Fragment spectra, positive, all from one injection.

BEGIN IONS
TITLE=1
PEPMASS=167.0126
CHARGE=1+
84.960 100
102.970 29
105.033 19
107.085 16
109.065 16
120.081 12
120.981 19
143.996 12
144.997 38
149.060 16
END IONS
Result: Likely inorganic or metal-containing ion. This scan alone may not settle the call. Observed at 0.6 min.

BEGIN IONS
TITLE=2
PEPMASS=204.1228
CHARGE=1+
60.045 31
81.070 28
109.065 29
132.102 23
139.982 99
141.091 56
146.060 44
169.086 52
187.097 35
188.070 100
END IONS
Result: Ion formula C9H18NO4+; adduct and structure open. Observed at 0.6 min.
Fragment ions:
- m/z 187.097 C9H15O4+ loss of NH3
- m/z 169.086 C9H13O3+ loss of H2O + NH3
- m/z 141.091 C8H13O2+ loss of CH5NO2
- m/z 109.065 C7H9O+ loss of C2H9NO3
- m/z 81.070 C6H9+

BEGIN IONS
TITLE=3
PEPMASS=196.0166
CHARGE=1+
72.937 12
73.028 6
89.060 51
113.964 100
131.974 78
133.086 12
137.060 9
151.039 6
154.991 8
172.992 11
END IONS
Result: Likely metal adduct ion. Observed at 0.7 min.

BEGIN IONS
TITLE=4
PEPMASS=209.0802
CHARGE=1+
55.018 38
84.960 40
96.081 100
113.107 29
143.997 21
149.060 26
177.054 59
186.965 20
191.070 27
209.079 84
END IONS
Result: Ion formula probably C11H13O4+. Observed at 0.7 min.
Fragment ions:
- m/z 209.079 precursor
- m/z 191.070 C11H11O3+ loss of H2O
- m/z 177.054 C10H9O3+ loss of CH4O
- m/z 149.060 C9H9O2+ loss of C2H4O2
- m/z 55.018 C3H3O+

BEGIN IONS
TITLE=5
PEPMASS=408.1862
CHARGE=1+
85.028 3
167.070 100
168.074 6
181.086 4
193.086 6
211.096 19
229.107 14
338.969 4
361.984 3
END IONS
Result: [M+NH4]+ of C17H26O10; a weak lead is COc1cc(CC(O)CO)cc(OC)c1OC1OC(CO)C(O)C(O)C1O or something close to it. Observed at 0.7 min.
Ranked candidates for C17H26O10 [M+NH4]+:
- COc1cc(CC(O)CO)cc(OC)c1OC1OC(CO)C(O)C(O)C1O 0.53
- Todatriol glucoside, COc1cc(CC(O)COC2OC(CO)C(O)C(O)C2O)cc(O)c1OC 0.10
- COc1cc(CC(O)COC2OC(CO)C(O)C(O)C2O)cc(OC)c1O 0.06
- other 0.31
Fragment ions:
- m/z 229.107 C11H17O5+
- m/z 211.096 C11H15O4+
- m/z 193.086 C11H13O3+
- m/z 167.070 C9H11O3+

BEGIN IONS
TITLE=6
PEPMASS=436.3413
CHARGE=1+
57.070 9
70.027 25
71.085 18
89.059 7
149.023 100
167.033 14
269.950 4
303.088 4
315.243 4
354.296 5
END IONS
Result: [M+NH4]+ of C26H42O4; a weak lead is Diisononyl phthalate, CC(C)CCCCCCOC(=O)c1ccccc1C(=O)OCCCCCCC(C)C or something close to it. Likely class: Benzene and substituted derivatives. This scan alone may not settle the call. Observed at 0.7 min.
Ranked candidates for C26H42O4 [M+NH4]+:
- Diisononyl phthalate, CC(C)CCCCCCOC(=O)c1ccccc1C(=O)OCCCCCCC(C)C 0.30
- Dinonyl phthalate, CCCCCCCCCOC(=O)c1ccccc1C(=O)OCCCCCCCCC 0.04
- Octyl decyl phthalate, CCCCCCCCCCOC(=O)c1ccccc1C(=O)OCCCCCCCC 0.03
- other 0.63
Fragment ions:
- m/z 167.033 C8H7O4+
- m/z 149.023 C8H5O3+
- m/z 71.085 C5H11+
- m/z 57.070 C4H9+

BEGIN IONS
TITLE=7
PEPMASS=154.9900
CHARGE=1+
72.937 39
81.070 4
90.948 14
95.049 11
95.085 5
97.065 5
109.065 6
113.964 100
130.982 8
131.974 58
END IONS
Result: Likely inorganic or metal-containing ion. Observed at 0.7 min.

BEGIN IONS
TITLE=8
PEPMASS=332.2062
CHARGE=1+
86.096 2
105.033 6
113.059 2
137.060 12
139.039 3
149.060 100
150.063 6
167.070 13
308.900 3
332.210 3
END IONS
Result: Likely formula C16H26O6 ([M+NH4]+, ion C16H30NO6+). This scan alone may not settle the call. Observed at 0.8 min.
Fragment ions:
- m/z 332.210 precursor
- m/z 167.070 C9H11O3+
- m/z 149.060 C9H9O2+
- m/z 137.060 C8H9O2+
- m/z 105.033 C7H5O+

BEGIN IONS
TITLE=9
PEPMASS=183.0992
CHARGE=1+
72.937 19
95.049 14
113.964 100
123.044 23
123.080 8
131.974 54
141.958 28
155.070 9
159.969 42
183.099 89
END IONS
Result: Ion formula probably C6H11N6O+. This scan alone may not settle the call. Some main peaks are unassigned, so the spectrum may be mixed. Observed at 0.8 min.

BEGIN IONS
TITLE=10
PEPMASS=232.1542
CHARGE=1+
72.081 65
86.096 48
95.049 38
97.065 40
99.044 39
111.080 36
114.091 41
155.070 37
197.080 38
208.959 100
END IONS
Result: Ion formula probably C11H22NO4+. Observed at 0.8 min.
Fragment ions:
- m/z 155.070 C8H11O3+ loss of C3H11NO
- m/z 111.080 C7H11O+
- m/z 99.044 C5H7O2+
- m/z 97.065 C6H9O+
- m/z 95.049 C6H7O+

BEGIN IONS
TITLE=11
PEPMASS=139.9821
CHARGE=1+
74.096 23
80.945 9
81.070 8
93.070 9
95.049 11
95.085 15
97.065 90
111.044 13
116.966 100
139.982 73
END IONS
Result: Not annotated. Observed at 0.8 min.

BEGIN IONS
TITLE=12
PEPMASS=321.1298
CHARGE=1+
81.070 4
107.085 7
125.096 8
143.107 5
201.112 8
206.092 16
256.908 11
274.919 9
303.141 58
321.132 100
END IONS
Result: Ion formula probably C15H22NaO6+. This scan alone may not settle the call. Observed at 0.8 min.

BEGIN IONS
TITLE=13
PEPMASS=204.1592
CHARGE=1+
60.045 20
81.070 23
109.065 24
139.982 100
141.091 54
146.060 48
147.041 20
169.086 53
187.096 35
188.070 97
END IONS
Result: Ion formula probably C10H22NO3+. The call may need more than this one scan. Some main peaks are unassigned, so the spectrum may be mixed. Observed at 0.8 min.

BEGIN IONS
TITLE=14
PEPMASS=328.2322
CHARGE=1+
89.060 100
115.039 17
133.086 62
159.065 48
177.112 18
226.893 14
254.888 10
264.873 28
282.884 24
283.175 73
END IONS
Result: Ion formula probably C14H34NO7+. This scan alone may not settle the call. Observed at 0.8 min.
Ranked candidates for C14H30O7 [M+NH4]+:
- CCOCCOCCOCCOCCOCCOCCO 0.18
- CCC(O)COCCOCCOCCOCCOCCO 0.04
- other 0.78
Fragment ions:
- m/z 283.175 C12H27O7+ loss of C2H7N
- m/z 177.112 C8H17O4+
- m/z 159.065 C7H11O4+
- m/z 133.086 C6H13O3+
- m/z 115.039 C5H7O3+
- m/z 89.060 C4H9O2+

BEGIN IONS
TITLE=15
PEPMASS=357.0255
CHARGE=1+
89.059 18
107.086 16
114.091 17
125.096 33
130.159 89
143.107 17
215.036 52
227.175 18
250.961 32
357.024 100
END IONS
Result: Fragments with one fitting formula: 143.107 C8H15O2+, 130.159 C8H20N+, 125.096 C8H13O+, 114.091 C6H12NO+, 107.086 C8H11+, 89.059 C4H9O2+. Often a marker: 89.059 (polyethylene glycol unit); isomers are possible. Observed at 0.8 min.

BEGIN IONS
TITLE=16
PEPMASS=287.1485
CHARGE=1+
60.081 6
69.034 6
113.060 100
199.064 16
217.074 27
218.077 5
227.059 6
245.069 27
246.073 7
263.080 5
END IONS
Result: Likely C=C(C)C(=O)OCCOCCOCCOC(=O)C(=C)C (C14H22O6, [M+H]+). Observed at 0.8 min.
Ranked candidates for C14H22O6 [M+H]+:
- C=C(C)C(=O)OCCOCCOCCOC(=O)C(=C)C 0.74
- other 0.26
Fragment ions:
- m/z 113.060 C6H9O2+
- m/z 69.034 C4H5O+

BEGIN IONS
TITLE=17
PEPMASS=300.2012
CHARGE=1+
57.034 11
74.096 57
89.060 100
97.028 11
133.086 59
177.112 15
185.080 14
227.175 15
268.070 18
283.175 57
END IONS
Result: Ion formula probably C12H30NO7+. Observed at 0.8 min.
Fragment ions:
- m/z 283.175 C12H27O7+ loss of NH3
- m/z 133.086 C6H13O3+
- m/z 97.028 C5H5O2+
- m/z 89.060 C4H9O2+
- m/z 57.034 C3H5O+

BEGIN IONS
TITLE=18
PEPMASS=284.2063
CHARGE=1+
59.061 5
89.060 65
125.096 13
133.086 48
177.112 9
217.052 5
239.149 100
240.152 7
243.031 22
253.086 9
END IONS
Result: Likely formula C12H26O6 ([M+NH4]+, ion C12H30NO6+). Observed at 0.9 min.
Ranked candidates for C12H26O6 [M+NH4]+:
- 3,6,9,12,15-Pentaoxaheptadecan-1-ol, CCOCCOCCOCCOCCOCCO 0.30
- other 0.70
Fragment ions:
- m/z 239.149 C10H23O6+ loss of C2H7N
- m/z 133.086 C6H13O3+
- m/z 125.096 C8H13O+
- m/z 89.060 C4H9O2+

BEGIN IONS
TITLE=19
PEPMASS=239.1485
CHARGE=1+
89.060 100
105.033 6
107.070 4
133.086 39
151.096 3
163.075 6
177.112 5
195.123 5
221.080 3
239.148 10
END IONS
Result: [M+H]+ of C10H22O6; probably pentaethylene glycol, OCCOCCOCCOCCOCCO or a near isomer. Observed at 0.9 min.
Ranked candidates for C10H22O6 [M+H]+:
- pentaethylene glycol, OCCOCCOCCOCCOCCO 0.39
- other 0.61
Fragment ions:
- m/z 239.148 precursor
- m/z 195.123 C8H19O5+ loss of C2H4O
- m/z 177.112 C8H17O4+ loss of C2H6O2
- m/z 133.086 C6H13O3+
- m/z 105.033 C7H5O+
- m/z 89.060 C4H9O2+

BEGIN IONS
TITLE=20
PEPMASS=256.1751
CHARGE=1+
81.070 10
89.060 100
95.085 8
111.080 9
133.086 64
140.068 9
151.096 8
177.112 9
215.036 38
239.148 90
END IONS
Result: Tentatively pentaethylene glycol, OCCOCCOCCOCCOCCO (C10H22O6, [M+NH4]+). Observed at 0.9 min.
Ranked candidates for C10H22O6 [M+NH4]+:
- pentaethylene glycol, OCCOCCOCCOCCOCCO 0.63
- other 0.37
Fragment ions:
- m/z 239.148 C10H23O6+ loss of NH3
- m/z 177.112 C8H17O4+ loss of C2H9NO2
- m/z 151.096 C6H15O4+
- m/z 133.086 C6H13O3+
- m/z 111.080 C7H11O+
- m/z 95.085 C7H11+
- m/z 89.060 C4H9O2+
- m/z 81.070 C6H9+

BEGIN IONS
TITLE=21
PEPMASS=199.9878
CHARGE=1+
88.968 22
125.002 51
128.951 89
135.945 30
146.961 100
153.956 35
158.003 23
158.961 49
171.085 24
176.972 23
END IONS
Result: Likely iron adduct ion: FeC5H8N2O3+. Observed at 0.9 min.

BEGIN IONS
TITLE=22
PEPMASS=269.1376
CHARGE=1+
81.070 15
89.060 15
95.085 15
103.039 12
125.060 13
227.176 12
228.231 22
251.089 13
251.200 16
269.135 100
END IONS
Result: Fragments with one fitting formula: 125.060 C7H9O2+, 103.039 C4H7O3+, 95.085 C7H11+, 89.060 C4H9O2+, 81.070 C6H9+. Often a marker: 89.060 (polyethylene glycol unit); isomers are possible. Observed at 0.9 min.

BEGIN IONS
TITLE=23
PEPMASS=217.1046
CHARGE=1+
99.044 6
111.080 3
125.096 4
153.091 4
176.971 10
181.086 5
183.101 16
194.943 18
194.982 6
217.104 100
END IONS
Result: No confident match or formula. Observed at 0.9 min.

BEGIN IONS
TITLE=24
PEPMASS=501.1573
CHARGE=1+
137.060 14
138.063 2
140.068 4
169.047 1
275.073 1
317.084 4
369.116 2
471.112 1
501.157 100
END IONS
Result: [M+Na]+ of C20H30O13; a weak lead is Kelampayoside A, COc1cc(OC2OC(COC3OCC(O)(CO)C3O)C(O)C(O)C2O)cc(OC)c1OC or something close to it. Observed at 0.9 min.
Ranked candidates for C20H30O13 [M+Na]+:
- Kelampayoside A, COc1cc(OC2OC(COC3OCC(O)(CO)C3O)C(O)C(O)C2O)cc(OC)c1OC 0.15
- COc1cc(OC2OC(COC3OCC(O)C(O)C3O)C(O)C(O)C2O)cc(OC)c1OC 0.04
- other 0.81
Fragment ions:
- m/z 501.157 precursor
- m/z 471.112 C18H24NaO13+ loss of C2H6
- m/z 369.116 C15H22NaO9+
- m/z 317.084 C11H18NaO9+
- m/z 169.047 C6H10NaO4+
- m/z 137.060 C8H9O2+

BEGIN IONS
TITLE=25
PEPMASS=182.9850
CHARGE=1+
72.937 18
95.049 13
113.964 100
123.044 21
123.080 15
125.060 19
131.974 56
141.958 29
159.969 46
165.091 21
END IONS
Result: Likely iron adduct ion: FeC5H7N2O2+. This scan alone may not settle the call. Observed at 0.9 min.

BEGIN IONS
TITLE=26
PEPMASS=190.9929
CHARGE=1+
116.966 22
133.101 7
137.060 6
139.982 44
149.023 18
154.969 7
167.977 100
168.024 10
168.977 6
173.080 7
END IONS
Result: Likely inorganic or metal-containing ion. Observed at 0.9 min.

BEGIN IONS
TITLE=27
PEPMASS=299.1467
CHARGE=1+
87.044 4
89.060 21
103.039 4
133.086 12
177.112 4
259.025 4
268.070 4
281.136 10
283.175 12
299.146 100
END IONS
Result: Likely formula C13H24O6 ([M+Na]+, ion C13H24NaO6+). Observed at 0.9 min.
Fragment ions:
- m/z 299.146 precursor
- m/z 281.136 C13H22NaO5+ loss of H2O
- m/z 177.112 C8H17O4+
- m/z 133.086 C6H13O3+
- m/z 103.039 C4H7O3+
- m/z 89.060 C4H9O2+
- m/z 87.044 C4H7O2+

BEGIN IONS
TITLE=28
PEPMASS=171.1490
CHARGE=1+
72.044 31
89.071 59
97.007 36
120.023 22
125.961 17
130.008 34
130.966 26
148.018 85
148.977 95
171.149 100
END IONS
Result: Ion formula probably C9H19N2O+. This scan alone may not settle the call. Some main peaks are unassigned, so the spectrum may be mixed. Observed at 1.0 min.

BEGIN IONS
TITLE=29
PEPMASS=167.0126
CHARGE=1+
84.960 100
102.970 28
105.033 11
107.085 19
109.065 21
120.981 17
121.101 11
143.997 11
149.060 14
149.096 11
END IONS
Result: Likely calcium adduct ion: CaC5H7N2O2+. Observed at 1.0 min.

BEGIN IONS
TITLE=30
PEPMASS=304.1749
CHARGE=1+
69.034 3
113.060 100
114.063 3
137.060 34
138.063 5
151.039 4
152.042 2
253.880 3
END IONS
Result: Likely C=C(C)C(=O)OCCOCCOCCOC(=O)C(=C)C (C14H22O6, [M+NH4]+). Observed at 1.0 min.
Ranked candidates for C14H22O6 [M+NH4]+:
- C=C(C)C(=O)OCCOCCOCCOC(=O)C(=C)C 0.76
- other 0.24
Fragment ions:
- m/z 151.039 C8H7O3+
- m/z 137.060 C8H9O2+
- m/z 113.060 C6H9O2+

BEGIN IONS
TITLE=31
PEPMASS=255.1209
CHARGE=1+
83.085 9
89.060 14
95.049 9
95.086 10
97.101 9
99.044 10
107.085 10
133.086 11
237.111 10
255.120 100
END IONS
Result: Ion formula probably C11H20NaO5+. This scan alone may not settle the call. Observed at 1.0 min.
Fragment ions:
- m/z 255.120 precursor
- m/z 133.086 C6H13O3+
- m/z 107.085 C8H11+
- m/z 99.044 C5H7O2+
- m/z 97.101 C7H13+
- m/z 95.086 C7H11+
- m/z 95.049 C6H7O+
- m/z 89.060 C4H9O2+
- m/z 83.085 C6H11+

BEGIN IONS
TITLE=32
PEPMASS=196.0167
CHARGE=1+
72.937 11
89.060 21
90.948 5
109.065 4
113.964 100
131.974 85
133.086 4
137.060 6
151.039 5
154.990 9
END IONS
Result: Likely iron adduct ion: FeC6H10N3O+. Observed at 1.0 min.

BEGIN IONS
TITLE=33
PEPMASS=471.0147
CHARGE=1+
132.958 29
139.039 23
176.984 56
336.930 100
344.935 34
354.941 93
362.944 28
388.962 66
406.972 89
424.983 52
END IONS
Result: Likely inorganic or metal-containing ion. Observed at 1.0 min.

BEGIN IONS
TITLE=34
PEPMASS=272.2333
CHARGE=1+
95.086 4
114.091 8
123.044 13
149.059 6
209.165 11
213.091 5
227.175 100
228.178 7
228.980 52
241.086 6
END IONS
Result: Losses from the precursor: C2H7N to 227.175. Fragments with one fitting formula: 114.091 C6H12NO+. Observed at 1.0 min.

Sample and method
Source given for the study: built environment
Mass spectrometer: Q Exactive
Sample: extract: 50% ethanol; setting: office building; method: C18 positive ESI Q Exactive Plus; surface location: floor_addIfOfficeOrLab; material: linoleum surface swab
Study: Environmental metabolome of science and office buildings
Keywords: built environment
